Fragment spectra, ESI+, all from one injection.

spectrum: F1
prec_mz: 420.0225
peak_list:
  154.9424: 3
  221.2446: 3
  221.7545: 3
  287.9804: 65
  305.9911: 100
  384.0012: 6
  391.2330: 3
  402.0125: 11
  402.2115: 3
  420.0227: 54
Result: Neutral losses: H2O to 402.0125, C5H8O4 to 287.9804. Candidate ion formulas, none certain: C12H17NNaO10P2+, score 0.50; C14H17Cl2NNaO8+, score 0.26; C13H17ClNNaO9P+, score 0.08. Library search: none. Elutes at 397 s.

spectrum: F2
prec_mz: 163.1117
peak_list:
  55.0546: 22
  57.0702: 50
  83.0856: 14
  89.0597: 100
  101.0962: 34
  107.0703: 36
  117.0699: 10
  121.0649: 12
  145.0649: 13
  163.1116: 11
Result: Composition C11H15O+; not identified further. Elutes at 397 s.

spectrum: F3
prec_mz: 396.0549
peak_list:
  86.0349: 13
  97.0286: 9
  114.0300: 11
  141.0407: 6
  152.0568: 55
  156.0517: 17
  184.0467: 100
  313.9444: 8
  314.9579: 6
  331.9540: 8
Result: Fragments with one fitting formula: 97.0286 C5H5O2+. No formula scored well. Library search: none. Elutes at 400 s.

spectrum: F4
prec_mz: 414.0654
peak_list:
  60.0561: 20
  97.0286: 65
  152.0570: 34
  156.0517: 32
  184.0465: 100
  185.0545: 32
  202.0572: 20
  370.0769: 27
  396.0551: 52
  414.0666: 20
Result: Neutral losses: H2O to 396.0551, CO2 to 370.0769. Fragments with one fitting formula: 97.0286 C5H5O2+. No formula scored well. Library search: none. Elutes at 402 s.

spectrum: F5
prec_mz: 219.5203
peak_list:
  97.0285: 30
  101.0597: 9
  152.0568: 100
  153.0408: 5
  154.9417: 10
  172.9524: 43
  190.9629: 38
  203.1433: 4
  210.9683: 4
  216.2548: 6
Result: No formula scored well. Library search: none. Elutes at 398 s.

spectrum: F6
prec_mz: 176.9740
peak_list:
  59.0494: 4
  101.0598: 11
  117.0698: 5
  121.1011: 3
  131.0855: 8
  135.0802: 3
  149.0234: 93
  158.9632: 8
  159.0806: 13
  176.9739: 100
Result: Reads as calcium adduct ion (CaC3H6N2O2Cl+). Elutes at 385 s.

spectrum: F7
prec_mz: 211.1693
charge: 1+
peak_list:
  81.0699: 13  # C6H9+
  95.0854: 19  # C7H11+
  105.0336: 100
  109.1013: 28  # C8H13+
  123.1169: 19  # C9H15+ (loss of C4H8O2)
  137.0961: 13  # C9H13O+ (loss of C4H10O)
  137.1324: 13  # C10H17+ (loss of C3H6O2)
  165.0910: 17
  175.1482: 19  # C13H19+ (loss of 2 H2O)
  211.1694: 52  # C13H23O2+ (precursor)
Result: Composition C13H23O2+; not identified further. Elutes at 392 s.

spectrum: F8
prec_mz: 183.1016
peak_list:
  95.0856: 15  # C7H11+ (loss of C3H4O3)
  98.9841: 8
  105.0336: 100  # C7H5O+ (loss of C3H10O2)
  109.1012: 8  # C8H13+ (loss of C2H2O3)
  119.0016: 13
  123.0804: 10  # C8H11O+ (loss of C2H4O2)
  123.1168: 11
  137.1326: 9
  165.0073: 41
  183.1010: 10  # C10H15O3+ (precursor)
Result: C10H15O3+; most likely C10H14O3 as [M+H]+. No structure assigned. Elutes at 382 s.

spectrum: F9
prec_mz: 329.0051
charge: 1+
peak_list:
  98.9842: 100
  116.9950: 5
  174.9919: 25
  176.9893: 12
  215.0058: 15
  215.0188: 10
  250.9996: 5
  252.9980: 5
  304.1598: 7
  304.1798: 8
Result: Tentative composition C9H19Cl3O4P+. The selected precursor is its M+2 isotope peak. Elutes at 395 s.

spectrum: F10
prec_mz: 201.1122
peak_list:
  55.0545: 22  # C4H7+
  57.0701: 34  # C4H9+
  83.0492: 20  # C5H7O+
  95.0856: 28  # C7H11+
  101.0598: 100  # C5H9O2+
  111.0441: 54  # C6H7O2+ (loss of C4H10O2)
  129.0546: 81  # C6H9O3+ (loss of C4H8O)
  141.0910: 20  # C8H13O2+ (loss of C2H4O2)
  147.0652: 43  # C6H11O4+ (loss of C4H6)
  201.1112: 27  # C10H17O4+ (precursor)
Result: Composition C10H17O4+; not identified further. A better scan would help confirm this. Elutes at 405 s.

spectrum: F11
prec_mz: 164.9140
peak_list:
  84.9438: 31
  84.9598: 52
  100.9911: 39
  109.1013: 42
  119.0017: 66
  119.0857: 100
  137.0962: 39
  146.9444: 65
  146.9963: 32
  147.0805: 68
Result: No formula scored well. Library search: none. Elutes at 385 s.

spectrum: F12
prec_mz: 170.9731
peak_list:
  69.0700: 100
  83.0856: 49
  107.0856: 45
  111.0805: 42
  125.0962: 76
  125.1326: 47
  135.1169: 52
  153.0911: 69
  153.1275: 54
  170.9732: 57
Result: No formula scored well. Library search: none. Elutes at 391 s.

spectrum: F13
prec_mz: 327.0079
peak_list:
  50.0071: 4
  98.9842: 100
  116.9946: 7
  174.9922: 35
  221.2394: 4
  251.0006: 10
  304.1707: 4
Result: Tentative composition C9H19Cl3O4P+. Elutes at 396 s.
Candidates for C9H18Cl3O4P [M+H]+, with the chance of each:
- Tris(2-chloropropyl) phosphate, CC(Cl)COP(=O)(OCC(C)Cl)OCC(C)Cl: 19%
- Tris(1-chloro-2-propyl)phosphate, CC(CCl)OP(=O)(OC(C)CCl)OC(C)CCl: 17%
- bis(1-chloropropan-2-yl) 2-chloropropyl phosphate, CC(Cl)COP(=O)(OC(C)CCl)OC(C)CCl: 6%
- 1-chloropropan-2-yl bis(2-chloropropyl) phosphate, CC(Cl)COP(=O)(OCC(C)Cl)OC(C)CCl: 4%
- Tris(3-chloropropyl) phosphate, O=P(OCCCCl)(OCCCCl)OCCCCl: 4%
- not listed: 50%

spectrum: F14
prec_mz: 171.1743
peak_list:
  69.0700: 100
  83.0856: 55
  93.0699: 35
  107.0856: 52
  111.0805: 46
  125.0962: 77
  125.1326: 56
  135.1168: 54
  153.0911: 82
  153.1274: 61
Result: C11H23O+; most likely C11H22O as [M+H]+. No structure assigned. Elutes at 383 s.

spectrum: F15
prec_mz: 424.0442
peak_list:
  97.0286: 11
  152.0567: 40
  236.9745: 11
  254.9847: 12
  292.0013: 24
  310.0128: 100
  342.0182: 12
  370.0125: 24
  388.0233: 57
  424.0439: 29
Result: Neutral losses: 2 H2O to 388.0233, 3 H2O to 370.0125, C5H8O4 to 292.0013. Fragments with one fitting formula: 97.0286 C5H5O2+. No formula scored well. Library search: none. Elutes at 401 s.

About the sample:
MS platform: Q Exactive HF
Preparation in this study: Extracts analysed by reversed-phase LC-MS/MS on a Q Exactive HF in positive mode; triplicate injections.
Run type: pooled QC
Method: positive mode LC-MS/MS, Q Exactive HF
Title: DOM Interlab-LCMS 2021 - Lab24
